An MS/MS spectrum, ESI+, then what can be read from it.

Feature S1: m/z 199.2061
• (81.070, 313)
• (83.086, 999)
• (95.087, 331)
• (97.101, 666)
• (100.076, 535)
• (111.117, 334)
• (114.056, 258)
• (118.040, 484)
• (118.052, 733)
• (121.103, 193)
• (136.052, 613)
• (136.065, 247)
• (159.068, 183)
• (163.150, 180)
Best ion formula, uncertain: C13H27O+. Some main peaks are unassigned, so the spectrum may be mixed. RT 0.5 min.

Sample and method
Acquired on: Q Exactive
Preparation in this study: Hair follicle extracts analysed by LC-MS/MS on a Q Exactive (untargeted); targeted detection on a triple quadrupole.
Run type: standard
Study: hair follicles propimycin detection
MassIVE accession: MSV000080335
